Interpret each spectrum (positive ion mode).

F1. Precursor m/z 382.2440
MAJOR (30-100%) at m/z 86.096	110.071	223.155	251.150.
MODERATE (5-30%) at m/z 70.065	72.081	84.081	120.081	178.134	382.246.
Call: Tentatively CCC(C)C(NC(=O)C(Cc1cnc[nH]1)NC(=O)C(N)CC(C)C)C(=O)O or a related isomer (C18H31N5O4, [M+H]+). RT 121 s.
Peak formulas, by exact mass: 382.246 precursor; 251.150 C12H19N4O2+; 223.155 C11H19N4O+; 178.134 C10H16N3+; 120.081 C8H10N+; 110.071 C5H8N3+; 86.096 C5H12N+; 84.081 C5H10N+; 72.081 C4H10N+; 70.065 C4H8N+

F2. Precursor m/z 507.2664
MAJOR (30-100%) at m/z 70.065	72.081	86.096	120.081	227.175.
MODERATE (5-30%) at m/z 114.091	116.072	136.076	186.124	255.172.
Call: Ion formula probably C21H39N4O10+. This ion alone may not settle the call. RT 121 s.
Peak formulas, by exact mass: 255.172 C13H23N2O3+; 227.175 C12H23N2O2+; 186.124 C8H16N3O2+; 136.076 C8H10NO+; 120.081 C8H10N+; 114.091 C6H12NO+; 86.096 C5H12N+; 72.081 C4H10N+; 70.065 C4H8N+

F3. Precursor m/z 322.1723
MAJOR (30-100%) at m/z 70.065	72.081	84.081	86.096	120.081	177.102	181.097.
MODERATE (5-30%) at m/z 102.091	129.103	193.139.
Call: Fragments with one fitting formula: 129.103 C6H13N2O+, 120.081 C8H10N+, 86.096 C5H12N+, 84.081 C5H10N+, 72.081 C4H10N+, 70.065 C4H8N+. Often a marker: 120.081 (phenylalanine immonium), 86.096 (leucine or isoleucine immonium), 84.081 (lysine or pipecolate immonium); isomers are possible. No confident formula. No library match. RT 123 s.

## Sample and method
Organism: Mus musculus
Instrument: Q-Exactive
Preparation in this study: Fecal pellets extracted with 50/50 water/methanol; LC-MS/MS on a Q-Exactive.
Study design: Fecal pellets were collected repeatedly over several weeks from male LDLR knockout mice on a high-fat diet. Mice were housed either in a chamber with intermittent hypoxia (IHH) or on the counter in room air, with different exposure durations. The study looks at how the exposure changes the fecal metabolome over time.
Medium: high-fat diet
Extract: 50/50 water/methanol
Cage: 3
Time: collection 15
Treatment: room air control
Setting: On counter
Latitude and longitude as deposited: 32.84 N, 117.26 W
Material: feces
Genotype: LDLR knockout
Dose: 8 weeks
Title: Mouse Fecal Metabolites
Keywords: Mouse, Fecal, Feces
